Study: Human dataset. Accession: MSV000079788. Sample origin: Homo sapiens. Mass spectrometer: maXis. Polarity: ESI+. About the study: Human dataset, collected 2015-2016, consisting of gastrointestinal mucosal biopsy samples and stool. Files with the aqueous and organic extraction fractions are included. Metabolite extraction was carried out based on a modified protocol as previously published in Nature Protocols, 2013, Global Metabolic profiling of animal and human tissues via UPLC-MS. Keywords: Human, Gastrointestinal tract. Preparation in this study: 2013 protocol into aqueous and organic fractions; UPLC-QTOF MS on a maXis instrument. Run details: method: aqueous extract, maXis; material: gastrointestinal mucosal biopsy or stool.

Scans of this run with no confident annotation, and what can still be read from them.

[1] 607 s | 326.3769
94.954 1
154.103 1
154.943 1
165.906 1
181.839 1
184.207 3 = C12H26N+
186.221 21 = C12H28N+
186.985 1
187.224 4
192.912 1
193.050 1
202.859 1
206.975 1
217.878 1
221.009 1
230.851 1
231.065 1
238.992 1
244.043 1
253.171 1
317.816 1
326.377 100 = C22H48N+ precursor
Assignment: Tentatively Didecyl-dimethylammonium, CCCCCCCCCC[N+](C)(C)CCCCCCCCCC or a related isomer (C22H48N, [M]+). Likely class: Organonitrogen compounds. Estimated probability 0.56.
Possible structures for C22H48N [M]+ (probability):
Didecyl-dimethylammonium, CCCCCCCCCC[N+](C)(C)CCCCCCCCCC 56%
other 44%

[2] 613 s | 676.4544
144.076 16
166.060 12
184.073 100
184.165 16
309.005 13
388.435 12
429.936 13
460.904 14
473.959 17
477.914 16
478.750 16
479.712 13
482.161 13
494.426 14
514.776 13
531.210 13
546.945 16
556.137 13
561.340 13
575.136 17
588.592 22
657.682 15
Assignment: Tentative composition C35H67NO9P+. Much of the strong signal is not assigned to this ion.

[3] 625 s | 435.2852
95.995 9
112.999 99 = CH6O4P+
114.004 10
129.052 8
152.081 9
159.115 8 = C12H15+
161.026 9
165.007 8
167.105 8 = C10H15O2+
169.026 100 = C4H10O5P+
173.008 8
176.940 11
213.974 8
252.873 8
256.102 9
256.908 7
256.934 8
280.953 9
317.948 9
337.056 8
352.865 8
394.775 8
Assignment: Tentative composition C22H44O6P+. A better scan would help confirm this. Estimated probability 0.71.
Possible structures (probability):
CCCCCCCCCCCCCCCCCC(=O)OCC(O)COP(=O)(O)OC as [M+H-H2O]+ 13%
(4-octadecanoyloxy-3-oxobutyl)phosphonic acid, CCCCCCCCCCCCCCCCCC(=O)OCC(=O)CCP(=O)(O)O as [M+H]+ 4%
other 83%

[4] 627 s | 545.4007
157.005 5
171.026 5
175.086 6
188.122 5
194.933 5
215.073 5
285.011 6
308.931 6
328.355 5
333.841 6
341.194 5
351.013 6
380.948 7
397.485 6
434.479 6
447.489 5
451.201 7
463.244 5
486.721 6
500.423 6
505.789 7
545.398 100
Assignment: Tentative composition C28H58NaO8+. This ion alone may not settle the call.

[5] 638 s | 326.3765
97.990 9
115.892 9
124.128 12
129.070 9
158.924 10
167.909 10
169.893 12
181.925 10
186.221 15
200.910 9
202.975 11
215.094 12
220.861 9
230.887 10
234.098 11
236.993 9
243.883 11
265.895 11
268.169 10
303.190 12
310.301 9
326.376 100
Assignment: Tentative composition C22H48N+.

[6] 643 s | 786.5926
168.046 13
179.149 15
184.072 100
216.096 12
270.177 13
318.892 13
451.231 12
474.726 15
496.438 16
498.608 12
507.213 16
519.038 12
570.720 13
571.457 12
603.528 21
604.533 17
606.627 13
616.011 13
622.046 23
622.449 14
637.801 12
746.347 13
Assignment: Tentative composition C44H85NO8P+. A better scan would help confirm this. Much of the strong signal is not assigned to this ion.

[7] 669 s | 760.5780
130.053 5
136.061 5 = C4H10NO4+
184.072 100 = C5H15NO4P+
185.073 11
230.062 5
337.199 5 = C19H29O5+
369.097 6
394.036 5
438.741 5
472.015 5
477.248 5
490.421 5
516.249 6
564.953 6
577.504 5
583.831 5
587.646 5
651.099 5
678.359 5
707.396 5
758.454 5
760.585 14 = C42H83NO8P+ precursor
Assignment: Probably PC 34:1, C42H82NO8P, as [M+H]+. Estimated probability 0.74.

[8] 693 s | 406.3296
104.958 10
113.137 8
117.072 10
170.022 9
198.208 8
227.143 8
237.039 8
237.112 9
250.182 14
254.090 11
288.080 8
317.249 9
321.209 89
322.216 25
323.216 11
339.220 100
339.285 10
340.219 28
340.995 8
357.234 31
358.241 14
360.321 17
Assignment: Tentative composition C25H44NO3+. Much of the strong signal is not assigned to this ion.

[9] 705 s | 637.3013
147.080 10 = C10H11O+
147.115 17
161.000 7 = C5H6O4P+
189.162 7 = C14H21+
239.047 15
240.064 8
248.885 8
295.111 10
329.904 7
337.025 48
338.028 12
393.084 45 = C15H23O8P2+
394.085 25
469.119 11 = C21H27O8P2+
470.117 8
525.178 58 = C25H35O8P2+
526.180 21
581.241 100 = C29H43O8P2+ loss of C4H8
582.242 45
583.241 13
634.543 7
637.307 37 = C33H51O8P2+ precursor
Assignment: Tentative composition C33H51O8P2+. Estimated probability 0.58.
Possible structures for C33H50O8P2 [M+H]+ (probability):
CC(C)(C)c1ccc(OP2(=O)OCC3(CO2)COP(=O)(Oc2ccc(C(C)(C)C)cc2C(C)(C)C)OC3)c(C(C)(C)C)c1 47%
other 53%

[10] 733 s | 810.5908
98.983 18
119.085 14 = C9H11+
146.979 15
150.088 16 = C7H13NNaO+
155.014 15
184.072 100
199.103 18
203.179 13 = C15H23+
207.996 20 = C3H8NNaO6P+
214.146 15
287.165 17 = C18H23O3+
372.000 14
427.697 15
445.155 19
477.131 13
535.664 15
549.520 15
605.542 21
629.518 17
638.670 14
666.510 14
808.581 15
Assignment: Tentative composition C44H86NNaO8P+. A better scan would help confirm this. Estimated probability 0.85.

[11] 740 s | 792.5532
105.107 9
109.098 9
125.041 11
137.126 16
184.073 76 = C5H15NO4P+
185.076 17
268.275 9
282.195 9
305.923 9
341.308 12
352.288 10
471.539 10
509.578 10
519.428 12
604.533 12
605.547 100 = C39H73O4+
606.546 59 = C38H72NO4+
607.555 20
617.516 13
618.523 11
622.020 9
653.550 16 = C43H73O4+
Assignment: Tentative composition C45H79NO8P+. Likely class: Glycerophospholipids. Estimated probability 0.60.

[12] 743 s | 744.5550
123.113 10
124.996 10
137.136 10
138.058 12
177.123 11
184.073 100 = C5H15NO4P+
185.071 10
186.077 11
197.028 9
293.288 12
306.268 19
339.340 11
404.919 11
447.300 12
502.808 9
525.273 9
560.431 9
580.628 9
603.527 28
604.537 17 = C35H75NO4P+
606.556 11
643.584 10
Assignment: Tentative composition C41H79NO8P+. Estimated probability 0.74.

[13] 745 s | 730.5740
95.059 11
121.103 9
125.006 14
163.113 9
168.064 10 = C8H10NO3+
184.073 100 = C5H15NO4P+
185.073 16
195.002 9
336.344 11
339.287 30 = C21H39O3+
353.190 10
462.842 10
479.477 11 = C32H63O2+
501.283 11
531.371 10
547.391 10
578.932 12
668.629 10
728.013 10
728.466 19
728.529 11
728.995 11
Assignment: Tentative composition C41H81NO7P+. Likely class: Glycerophospholipids. Estimated probability 0.67.

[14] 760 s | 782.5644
98.985 3
109.104 4
146.982 10
166.065 4 = C12H8N+
176.142 4 = C12H18N+
184.073 100 = C5H15NO4P+
185.076 8
290.086 5
429.832 4
484.817 4
497.271 4
502.103 4
575.594 4
577.524 7
599.511 6
639.561 4
641.572 4
642.640 4
723.507 5
724.522 4
780.516 4
782.574 4 = C44H81NO8P+ precursor
Assignment: Probably PC 36:4, C44H80NO8P, as [M+H]+. Estimated probability 0.75.

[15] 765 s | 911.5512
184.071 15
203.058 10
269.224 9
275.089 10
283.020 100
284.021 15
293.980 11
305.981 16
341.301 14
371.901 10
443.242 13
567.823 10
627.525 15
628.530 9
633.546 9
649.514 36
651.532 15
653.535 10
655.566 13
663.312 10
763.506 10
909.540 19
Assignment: A weak lead: PI 38:3, C47H85O13P, [M+Na]+. A better scan would help confirm this. Estimated probability 0.51.
